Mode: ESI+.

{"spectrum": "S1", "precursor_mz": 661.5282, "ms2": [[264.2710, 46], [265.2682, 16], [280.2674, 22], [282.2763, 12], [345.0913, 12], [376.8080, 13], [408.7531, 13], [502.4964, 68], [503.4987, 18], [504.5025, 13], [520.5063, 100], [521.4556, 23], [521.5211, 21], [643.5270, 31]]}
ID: Ion formula C36H74N2O6P+; adduct and structure open. RT = 12.0 min

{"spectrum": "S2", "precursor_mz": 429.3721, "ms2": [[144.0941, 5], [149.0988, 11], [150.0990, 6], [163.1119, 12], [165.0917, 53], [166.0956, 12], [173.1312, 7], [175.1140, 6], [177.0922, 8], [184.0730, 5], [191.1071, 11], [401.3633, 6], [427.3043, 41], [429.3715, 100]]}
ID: Ion formula probably C29H49O2+. RT = 12.7 min

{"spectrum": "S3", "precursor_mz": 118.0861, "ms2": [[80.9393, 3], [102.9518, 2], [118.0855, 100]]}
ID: Ion formula probably C5H12NO2+. This scan alone may not settle the call. RT = 12.5 min

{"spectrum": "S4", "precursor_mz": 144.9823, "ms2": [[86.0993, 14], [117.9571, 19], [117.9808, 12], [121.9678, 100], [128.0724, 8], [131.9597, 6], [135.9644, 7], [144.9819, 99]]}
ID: Likely inorganic or metal-containing ion. RT = 12.4 min

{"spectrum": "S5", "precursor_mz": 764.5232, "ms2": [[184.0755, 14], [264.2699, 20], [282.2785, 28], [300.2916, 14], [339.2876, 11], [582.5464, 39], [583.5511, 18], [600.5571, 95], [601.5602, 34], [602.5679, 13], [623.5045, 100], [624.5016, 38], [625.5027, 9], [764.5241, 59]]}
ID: Ion formula probably C43H75NO8P+. This scan alone may not settle the call. RT = 12.4 min

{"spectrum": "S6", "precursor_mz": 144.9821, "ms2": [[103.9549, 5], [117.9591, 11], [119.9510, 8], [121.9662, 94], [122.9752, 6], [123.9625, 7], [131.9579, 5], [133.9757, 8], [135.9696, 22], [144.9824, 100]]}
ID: Ion formula probably C2H7ClO3P+. This scan alone may not settle the call. Much of the strong signal is not assigned to this ion. RT = 12.3 min

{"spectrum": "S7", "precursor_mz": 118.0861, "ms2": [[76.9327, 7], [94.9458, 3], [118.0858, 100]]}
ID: Ion formula probably C5H12NO2+. This scan alone may not settle the call. RT = 12.0 min

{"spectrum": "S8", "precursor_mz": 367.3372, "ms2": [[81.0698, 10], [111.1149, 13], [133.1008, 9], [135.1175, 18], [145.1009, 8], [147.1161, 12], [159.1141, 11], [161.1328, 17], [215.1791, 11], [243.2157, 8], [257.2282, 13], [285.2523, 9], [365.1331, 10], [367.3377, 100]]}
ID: Fragments with one fitting formula: 161.1328 C12H17+, 145.1009 C11H13+, 133.1008 C10H13+, 81.0698 C6H9+. Formula: undetermined. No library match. RT = 12.3 min

{"spectrum": "S9", "precursor_mz": 738.5481, "ms2": [[87.0418, 5], [107.0857, 1, "C8H11+"], [117.0919, 3, "C6H13O2+"], [184.0725, 4], [203.1322, 2], [311.2606, 2, "C22H33N+•"], [330.2805, 1], [484.3300, 2], [597.4857, 13], [598.4904, 3], [599.4971, 2], [735.4611, 2], [736.4630, 3], [738.5486, 100, "C40H77NNaO9+ (precursor)"]]}
ID: A weak lead: HexCer 34:1;O3, C40H77NO9, [M+Na]+. This ion alone may not settle the call. RT = 12.1 min

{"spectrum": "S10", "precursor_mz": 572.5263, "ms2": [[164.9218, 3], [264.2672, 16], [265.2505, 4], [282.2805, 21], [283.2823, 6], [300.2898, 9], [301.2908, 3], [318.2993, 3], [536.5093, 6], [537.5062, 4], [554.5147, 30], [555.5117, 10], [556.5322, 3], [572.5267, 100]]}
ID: Ion formula C34H70NO5+; adduct and structure open. This scan alone may not settle the call. RT = 12.6 min

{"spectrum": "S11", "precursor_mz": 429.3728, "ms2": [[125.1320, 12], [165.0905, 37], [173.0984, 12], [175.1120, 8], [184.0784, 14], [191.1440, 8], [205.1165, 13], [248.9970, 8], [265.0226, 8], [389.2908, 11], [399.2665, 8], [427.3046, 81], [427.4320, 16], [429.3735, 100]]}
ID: Ion formula probably C29H49O2+. RT = 12.7 min

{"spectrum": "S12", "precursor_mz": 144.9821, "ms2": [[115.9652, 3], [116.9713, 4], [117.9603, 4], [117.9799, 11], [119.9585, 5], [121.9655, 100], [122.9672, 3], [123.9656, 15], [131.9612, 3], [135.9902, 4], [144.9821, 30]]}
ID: Likely inorganic or metal-containing ion. RT = 12.4 min

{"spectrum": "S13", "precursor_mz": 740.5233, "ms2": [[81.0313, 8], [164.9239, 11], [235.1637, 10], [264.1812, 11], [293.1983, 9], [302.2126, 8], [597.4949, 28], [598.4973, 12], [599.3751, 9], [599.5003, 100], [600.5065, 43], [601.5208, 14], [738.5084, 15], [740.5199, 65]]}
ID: Ion formula C41H75NO8P+; adduct and structure open. RT = 12.5 min

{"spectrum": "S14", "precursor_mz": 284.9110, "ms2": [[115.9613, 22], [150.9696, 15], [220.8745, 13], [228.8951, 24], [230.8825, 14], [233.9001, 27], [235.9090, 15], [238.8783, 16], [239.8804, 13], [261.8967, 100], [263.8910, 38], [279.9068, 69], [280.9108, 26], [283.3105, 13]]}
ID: Likely inorganic or metal-containing ion. RT = 12.4 min

{"spectrum": "S15", "precursor_mz": 721.5844, "ms2": [[87.0450, 4], [124.9994, 3], [184.0736, 100, "C5H15NO4P+"], [185.0767, 4], [206.1393, 2], [220.9433, 2], [264.1777, 3], [266.2859, 2], [293.2047, 3], [320.2578, 2], [359.2534, 8], [581.4867, 3], [719.5714, 15], [721.5870, 25, "C39H82N2O7P+ (precursor)"]]}
ID: Likely formula C39H81N2O7P ([M+H]+, ion C39H82N2O7P+). RT = 12.7 min

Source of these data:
Source: Mus musculus
Acquired on: Bruker impact HD (Q-TOF)
Preparation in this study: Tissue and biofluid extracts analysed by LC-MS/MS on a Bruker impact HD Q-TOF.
Sample metadata: material: maternal small intestine; time: embryonic day 17.5; treatment: saline (vehicle control)
Title: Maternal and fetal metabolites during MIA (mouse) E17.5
